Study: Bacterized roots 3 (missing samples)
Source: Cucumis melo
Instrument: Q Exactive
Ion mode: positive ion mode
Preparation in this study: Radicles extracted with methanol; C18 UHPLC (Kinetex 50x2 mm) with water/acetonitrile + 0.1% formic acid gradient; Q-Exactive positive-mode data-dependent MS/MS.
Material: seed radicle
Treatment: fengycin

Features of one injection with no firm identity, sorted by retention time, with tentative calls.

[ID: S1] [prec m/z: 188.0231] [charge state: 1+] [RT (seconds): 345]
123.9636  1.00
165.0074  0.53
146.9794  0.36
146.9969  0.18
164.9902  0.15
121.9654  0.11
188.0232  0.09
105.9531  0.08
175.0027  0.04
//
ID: Likely iron adduct ion: FeC5H12N2O2+.

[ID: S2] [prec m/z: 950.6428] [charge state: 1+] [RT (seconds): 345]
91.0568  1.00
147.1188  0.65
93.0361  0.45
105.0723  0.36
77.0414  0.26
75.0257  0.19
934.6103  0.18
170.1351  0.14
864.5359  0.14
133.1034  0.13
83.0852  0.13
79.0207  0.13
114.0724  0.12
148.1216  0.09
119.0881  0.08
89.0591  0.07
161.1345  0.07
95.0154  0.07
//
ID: Fragments with one fitting formula: 89.0591 C4H9O2+, 83.0852 C6H11+.

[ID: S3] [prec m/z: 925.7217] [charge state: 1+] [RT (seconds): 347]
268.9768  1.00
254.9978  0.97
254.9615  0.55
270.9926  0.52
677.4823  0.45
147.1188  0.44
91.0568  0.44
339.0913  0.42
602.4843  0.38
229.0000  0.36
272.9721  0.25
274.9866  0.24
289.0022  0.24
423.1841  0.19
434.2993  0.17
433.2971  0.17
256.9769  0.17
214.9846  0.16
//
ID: No confident match or formula.

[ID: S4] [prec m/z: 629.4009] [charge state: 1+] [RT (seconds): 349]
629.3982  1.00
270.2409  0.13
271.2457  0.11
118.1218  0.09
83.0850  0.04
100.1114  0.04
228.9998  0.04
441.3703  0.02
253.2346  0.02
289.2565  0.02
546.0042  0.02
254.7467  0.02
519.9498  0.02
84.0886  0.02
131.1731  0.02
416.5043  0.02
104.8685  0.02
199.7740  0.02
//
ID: Fragments with one fitting formula: 118.1218 C6H16NO+, 100.1114 C6H14N+, 83.0850 C6H11+.

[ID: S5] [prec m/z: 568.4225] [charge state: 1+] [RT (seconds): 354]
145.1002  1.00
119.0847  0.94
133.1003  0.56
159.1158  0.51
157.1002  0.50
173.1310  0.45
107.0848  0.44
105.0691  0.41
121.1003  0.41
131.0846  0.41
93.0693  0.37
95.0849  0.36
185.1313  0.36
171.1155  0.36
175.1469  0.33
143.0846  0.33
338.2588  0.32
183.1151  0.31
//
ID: Tentative formulas, best first: C38H54N3O+ 0.30. Fragments with one fitting formula: 145.1002 C11H13+, 133.1003 C10H13+, 119.0847 C9H11+.

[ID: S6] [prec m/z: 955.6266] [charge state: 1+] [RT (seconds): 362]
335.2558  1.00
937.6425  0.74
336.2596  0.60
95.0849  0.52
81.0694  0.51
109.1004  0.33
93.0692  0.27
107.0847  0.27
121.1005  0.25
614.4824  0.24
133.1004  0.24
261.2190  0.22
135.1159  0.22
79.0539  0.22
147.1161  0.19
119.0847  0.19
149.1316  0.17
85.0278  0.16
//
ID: Fragments with one fitting formula: 109.1004 C8H13+, 95.0849 C7H11+, 81.0694 C6H9+.

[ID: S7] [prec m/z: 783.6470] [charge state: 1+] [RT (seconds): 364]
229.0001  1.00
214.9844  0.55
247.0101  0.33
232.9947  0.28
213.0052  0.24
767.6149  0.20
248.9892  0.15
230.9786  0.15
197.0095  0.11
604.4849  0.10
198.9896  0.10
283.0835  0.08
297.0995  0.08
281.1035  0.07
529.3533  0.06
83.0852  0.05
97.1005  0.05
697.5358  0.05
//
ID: Fragments with one fitting formula: 97.1005 C7H13+, 83.0852 C6H11+.

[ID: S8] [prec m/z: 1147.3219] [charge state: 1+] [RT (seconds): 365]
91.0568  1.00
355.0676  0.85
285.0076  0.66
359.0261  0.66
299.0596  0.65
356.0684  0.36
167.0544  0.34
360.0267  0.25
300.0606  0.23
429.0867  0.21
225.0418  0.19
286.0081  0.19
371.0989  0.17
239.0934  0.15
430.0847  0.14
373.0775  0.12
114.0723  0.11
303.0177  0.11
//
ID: Likely siloxane background ion.

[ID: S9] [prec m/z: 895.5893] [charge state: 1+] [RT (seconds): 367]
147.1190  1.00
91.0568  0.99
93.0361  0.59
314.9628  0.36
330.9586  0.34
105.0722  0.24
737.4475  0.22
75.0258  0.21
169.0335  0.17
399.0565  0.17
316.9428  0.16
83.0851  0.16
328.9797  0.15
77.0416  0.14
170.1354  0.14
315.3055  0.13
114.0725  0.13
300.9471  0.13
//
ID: Fragments with one fitting formula: 83.0851 C6H11+.

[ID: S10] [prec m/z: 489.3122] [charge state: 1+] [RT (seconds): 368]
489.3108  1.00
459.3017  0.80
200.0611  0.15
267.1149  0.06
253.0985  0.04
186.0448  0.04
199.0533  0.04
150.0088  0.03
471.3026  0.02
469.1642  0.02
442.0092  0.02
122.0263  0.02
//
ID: Tentative formulas, best first: C36H41O+ 0.69; C24H45N2O8+ 0.14. If C36H41O+: main product ions: 459.3017 C35H39+, 267.1149 C21H15+, 253.0985 C20H13+. Neutral losses: CH2O to 459.3017.

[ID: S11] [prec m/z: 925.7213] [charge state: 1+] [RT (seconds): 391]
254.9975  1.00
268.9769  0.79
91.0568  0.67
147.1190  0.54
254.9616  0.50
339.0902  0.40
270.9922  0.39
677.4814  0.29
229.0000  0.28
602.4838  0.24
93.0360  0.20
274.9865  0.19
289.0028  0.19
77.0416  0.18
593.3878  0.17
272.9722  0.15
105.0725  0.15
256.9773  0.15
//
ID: No annotation.

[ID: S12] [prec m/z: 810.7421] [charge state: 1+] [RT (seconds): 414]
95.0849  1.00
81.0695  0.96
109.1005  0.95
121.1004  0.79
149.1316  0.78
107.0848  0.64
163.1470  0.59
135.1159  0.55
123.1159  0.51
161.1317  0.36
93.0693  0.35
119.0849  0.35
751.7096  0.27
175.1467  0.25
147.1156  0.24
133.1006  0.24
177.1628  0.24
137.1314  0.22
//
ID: Fragments with one fitting formula: 109.1005 C8H13+, 95.0849 C7H11+, 81.0695 C6H9+.

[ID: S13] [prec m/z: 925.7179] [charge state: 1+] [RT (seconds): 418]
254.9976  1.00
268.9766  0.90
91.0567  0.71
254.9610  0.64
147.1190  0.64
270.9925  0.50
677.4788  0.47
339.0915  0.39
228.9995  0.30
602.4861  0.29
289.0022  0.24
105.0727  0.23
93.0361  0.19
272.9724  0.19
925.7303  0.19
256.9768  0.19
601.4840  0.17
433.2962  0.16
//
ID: Unknown.

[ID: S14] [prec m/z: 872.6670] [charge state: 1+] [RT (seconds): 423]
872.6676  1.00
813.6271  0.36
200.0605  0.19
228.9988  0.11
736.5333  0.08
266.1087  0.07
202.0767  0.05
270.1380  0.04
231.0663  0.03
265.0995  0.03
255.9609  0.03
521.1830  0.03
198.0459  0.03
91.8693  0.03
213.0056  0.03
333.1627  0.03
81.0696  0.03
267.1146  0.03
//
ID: Fragments with one fitting formula: 81.0696 C6H9+.

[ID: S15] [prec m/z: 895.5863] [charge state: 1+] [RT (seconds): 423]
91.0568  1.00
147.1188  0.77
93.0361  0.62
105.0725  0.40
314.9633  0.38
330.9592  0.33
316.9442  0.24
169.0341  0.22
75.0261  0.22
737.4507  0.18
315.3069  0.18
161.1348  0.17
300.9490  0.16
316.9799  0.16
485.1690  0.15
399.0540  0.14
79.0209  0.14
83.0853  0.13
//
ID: Fragments with one fitting formula: 83.0853 C6H11+.
